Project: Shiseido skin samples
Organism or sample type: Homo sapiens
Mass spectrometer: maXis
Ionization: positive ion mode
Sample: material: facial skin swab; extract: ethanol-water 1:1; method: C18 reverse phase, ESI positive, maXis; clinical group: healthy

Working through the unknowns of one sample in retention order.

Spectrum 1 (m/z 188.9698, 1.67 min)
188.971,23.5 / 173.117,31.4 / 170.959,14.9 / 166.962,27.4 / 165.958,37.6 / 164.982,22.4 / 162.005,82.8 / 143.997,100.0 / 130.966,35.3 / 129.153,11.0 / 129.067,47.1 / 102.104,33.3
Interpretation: Losses from the precursor: H2O to 170.959.

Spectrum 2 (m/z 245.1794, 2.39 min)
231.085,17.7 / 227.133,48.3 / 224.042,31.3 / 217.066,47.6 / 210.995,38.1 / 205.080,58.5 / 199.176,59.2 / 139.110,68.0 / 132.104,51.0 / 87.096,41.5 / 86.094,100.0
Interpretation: Losses from the precursor: CH2O2 to 199.176.

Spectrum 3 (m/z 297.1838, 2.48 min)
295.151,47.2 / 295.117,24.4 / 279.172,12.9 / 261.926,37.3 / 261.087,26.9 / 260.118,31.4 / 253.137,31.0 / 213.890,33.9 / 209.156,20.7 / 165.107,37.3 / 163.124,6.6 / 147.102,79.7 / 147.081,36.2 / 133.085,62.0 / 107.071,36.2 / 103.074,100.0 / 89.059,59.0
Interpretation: Losses from the precursor: H2O to 279.172. Low-mass fragments fit 89.059 C4H9O2+. Tentative formulas, best first: C15H25N2O4+ (51% of fragment height).

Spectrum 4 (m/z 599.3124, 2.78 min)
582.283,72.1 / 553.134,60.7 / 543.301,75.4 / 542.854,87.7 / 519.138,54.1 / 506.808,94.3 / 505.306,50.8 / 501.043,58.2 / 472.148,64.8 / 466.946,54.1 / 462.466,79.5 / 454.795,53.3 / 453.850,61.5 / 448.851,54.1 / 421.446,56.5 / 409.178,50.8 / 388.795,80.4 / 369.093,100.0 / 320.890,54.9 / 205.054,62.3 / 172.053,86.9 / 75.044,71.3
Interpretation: Losses from the precursor: NH3 to 582.283. Low-mass fragments fit 75.044 C3H7O2+.

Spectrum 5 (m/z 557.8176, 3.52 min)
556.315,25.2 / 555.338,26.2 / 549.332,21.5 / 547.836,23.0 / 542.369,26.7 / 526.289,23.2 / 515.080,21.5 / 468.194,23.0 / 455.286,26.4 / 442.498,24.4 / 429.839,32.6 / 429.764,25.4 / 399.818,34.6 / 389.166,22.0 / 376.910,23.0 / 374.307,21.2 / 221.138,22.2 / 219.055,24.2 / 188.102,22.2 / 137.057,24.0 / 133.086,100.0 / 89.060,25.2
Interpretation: Low-mass fragments fit 89.060 C4H9O2+.

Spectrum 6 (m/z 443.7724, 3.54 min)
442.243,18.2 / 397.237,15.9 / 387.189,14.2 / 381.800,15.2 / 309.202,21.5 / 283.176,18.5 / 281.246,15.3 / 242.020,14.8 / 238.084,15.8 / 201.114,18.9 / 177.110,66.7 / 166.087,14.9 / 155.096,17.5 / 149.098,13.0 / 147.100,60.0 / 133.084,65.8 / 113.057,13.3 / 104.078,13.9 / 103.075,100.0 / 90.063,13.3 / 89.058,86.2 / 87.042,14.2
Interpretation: Low-mass fragments fit 89.058 C4H9O2+, 87.042 C4H7O2+.

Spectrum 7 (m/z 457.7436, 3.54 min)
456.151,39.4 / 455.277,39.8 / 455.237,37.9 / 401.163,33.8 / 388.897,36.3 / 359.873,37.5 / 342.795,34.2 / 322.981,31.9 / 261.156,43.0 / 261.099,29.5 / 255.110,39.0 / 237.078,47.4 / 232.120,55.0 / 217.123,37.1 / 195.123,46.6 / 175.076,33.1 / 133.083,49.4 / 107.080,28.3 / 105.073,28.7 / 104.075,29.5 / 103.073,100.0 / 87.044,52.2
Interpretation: Low-mass fragments fit 107.080 C3H11N2O2+, 87.044 C4H7O2+.

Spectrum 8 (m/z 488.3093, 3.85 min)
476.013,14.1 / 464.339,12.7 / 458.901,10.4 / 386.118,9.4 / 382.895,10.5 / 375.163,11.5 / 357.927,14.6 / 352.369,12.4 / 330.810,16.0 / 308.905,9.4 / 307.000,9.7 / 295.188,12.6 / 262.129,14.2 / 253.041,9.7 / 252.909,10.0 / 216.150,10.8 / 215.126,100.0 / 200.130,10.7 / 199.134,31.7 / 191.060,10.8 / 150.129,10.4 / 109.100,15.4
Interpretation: Low-mass fragments fit 150.129 C10H16N+. Tentative formulas, best first: C23H48NNaO6P+ (55% of fragment height).

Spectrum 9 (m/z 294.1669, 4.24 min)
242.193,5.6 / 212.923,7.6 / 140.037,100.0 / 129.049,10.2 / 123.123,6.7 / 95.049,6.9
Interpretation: Ion formula C14H25NNaO4+; adduct and structure open. This ion alone may not settle the call. Some main peaks are unassigned, so the spectrum may be mixed.

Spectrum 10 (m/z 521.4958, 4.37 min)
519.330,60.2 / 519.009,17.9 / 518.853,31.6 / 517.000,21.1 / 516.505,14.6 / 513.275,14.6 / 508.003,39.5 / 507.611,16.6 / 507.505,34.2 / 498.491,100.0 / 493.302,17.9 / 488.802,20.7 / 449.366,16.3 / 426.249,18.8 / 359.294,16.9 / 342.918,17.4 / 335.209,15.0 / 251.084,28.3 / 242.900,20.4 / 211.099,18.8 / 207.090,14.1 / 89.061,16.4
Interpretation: Low-mass fragments fit 89.061 C4H9O2+.

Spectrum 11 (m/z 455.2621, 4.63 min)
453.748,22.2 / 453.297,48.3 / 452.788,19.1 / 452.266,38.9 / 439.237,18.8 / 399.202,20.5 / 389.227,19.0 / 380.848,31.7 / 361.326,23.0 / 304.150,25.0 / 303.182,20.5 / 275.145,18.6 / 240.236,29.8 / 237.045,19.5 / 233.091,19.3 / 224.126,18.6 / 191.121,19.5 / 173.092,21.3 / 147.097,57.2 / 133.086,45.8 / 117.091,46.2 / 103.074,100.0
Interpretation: Losses from the precursor: C4H8 to 399.202.

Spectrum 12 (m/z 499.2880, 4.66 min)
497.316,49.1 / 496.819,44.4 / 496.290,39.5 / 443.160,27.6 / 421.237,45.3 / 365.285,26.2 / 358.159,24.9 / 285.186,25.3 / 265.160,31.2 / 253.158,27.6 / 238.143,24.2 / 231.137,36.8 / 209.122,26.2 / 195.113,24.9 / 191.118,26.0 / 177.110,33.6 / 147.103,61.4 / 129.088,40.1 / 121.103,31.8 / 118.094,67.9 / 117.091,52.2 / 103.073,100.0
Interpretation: Losses from the precursor: C6H6 to 421.237. Low-mass fragments fit 121.103 C9H13+.

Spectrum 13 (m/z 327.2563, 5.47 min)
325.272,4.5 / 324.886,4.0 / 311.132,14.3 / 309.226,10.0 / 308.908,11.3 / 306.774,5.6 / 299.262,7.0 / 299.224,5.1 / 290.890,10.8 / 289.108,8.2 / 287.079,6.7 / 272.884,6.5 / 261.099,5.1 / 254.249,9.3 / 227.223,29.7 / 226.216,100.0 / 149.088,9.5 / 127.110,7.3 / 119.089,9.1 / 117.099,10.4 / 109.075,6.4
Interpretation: Tentative formulas, best first: C17H35N4S+ (53% of fragment height).

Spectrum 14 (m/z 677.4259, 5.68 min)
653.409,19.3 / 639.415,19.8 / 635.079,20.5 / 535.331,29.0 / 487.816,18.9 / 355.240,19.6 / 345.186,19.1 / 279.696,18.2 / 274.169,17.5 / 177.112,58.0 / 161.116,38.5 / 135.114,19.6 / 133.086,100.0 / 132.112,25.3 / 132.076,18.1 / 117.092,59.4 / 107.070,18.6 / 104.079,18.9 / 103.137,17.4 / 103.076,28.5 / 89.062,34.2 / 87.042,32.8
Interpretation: Low-mass fragments fit 132.112 C5H14N3O+, 89.062 C4H9O2+.

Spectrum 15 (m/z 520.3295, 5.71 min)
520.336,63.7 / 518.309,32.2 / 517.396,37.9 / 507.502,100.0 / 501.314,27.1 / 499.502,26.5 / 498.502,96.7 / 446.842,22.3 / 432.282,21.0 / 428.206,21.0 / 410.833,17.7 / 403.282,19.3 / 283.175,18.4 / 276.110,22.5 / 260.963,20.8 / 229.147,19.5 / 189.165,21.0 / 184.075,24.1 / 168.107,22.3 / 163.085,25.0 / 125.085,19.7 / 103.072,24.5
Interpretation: Unknown.

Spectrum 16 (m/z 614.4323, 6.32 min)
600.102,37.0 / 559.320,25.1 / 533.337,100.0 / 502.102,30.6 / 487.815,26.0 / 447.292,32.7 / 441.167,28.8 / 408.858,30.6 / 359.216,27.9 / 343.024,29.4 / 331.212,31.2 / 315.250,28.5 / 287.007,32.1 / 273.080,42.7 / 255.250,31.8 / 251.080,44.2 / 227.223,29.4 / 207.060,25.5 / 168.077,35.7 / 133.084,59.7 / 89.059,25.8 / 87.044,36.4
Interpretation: Low-mass fragments fit 89.059 C4H9O2+, 87.044 C4H7O2+.

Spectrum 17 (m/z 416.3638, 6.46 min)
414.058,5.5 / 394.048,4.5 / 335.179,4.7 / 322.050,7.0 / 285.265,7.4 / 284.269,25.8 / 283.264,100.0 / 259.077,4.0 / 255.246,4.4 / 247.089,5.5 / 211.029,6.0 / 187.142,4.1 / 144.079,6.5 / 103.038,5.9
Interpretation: Low-mass fragments fit 103.038 C4H7O3+. Tentative formulas, best first: C26H46N3O+ (40% of fragment height).

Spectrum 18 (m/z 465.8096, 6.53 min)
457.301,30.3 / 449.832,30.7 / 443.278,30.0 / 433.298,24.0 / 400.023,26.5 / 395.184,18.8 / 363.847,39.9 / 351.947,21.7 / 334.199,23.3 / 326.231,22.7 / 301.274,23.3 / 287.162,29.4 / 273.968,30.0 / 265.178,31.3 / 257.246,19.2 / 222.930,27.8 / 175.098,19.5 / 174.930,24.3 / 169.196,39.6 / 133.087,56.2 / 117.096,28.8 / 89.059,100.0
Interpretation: Low-mass fragments fit 169.196 C12H25+, 89.059 C4H9O2+.

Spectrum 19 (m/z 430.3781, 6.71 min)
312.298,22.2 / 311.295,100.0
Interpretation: Tentative formulas, best first: C27H48N3O+ (49% of fragment height).

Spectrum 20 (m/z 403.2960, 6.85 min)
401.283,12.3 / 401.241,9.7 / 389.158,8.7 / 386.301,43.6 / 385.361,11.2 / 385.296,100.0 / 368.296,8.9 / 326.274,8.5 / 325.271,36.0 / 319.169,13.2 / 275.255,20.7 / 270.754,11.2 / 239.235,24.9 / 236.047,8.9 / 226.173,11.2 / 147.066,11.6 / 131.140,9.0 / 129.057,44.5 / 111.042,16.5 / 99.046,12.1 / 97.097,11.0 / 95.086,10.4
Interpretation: Low-mass fragments fit 95.086 C7H11+.

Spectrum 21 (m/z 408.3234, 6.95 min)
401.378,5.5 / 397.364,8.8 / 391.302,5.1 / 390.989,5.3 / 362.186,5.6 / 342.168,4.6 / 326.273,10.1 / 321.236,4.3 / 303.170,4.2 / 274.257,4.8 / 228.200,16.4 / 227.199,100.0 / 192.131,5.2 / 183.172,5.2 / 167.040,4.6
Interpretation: Tentative formulas, best first: C21H47NO4P+ (40% of fragment height).

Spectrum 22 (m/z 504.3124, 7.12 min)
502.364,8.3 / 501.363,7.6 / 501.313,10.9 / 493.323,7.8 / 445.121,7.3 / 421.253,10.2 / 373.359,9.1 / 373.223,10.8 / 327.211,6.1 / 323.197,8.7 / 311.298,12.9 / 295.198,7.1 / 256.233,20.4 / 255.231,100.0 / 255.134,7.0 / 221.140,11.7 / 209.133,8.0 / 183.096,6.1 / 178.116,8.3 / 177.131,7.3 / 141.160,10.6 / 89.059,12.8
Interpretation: Low-mass fragments fit 89.059 C4H9O2+. Tentative formulas, best first: C25H47NO7P+ (66% of fragment height).
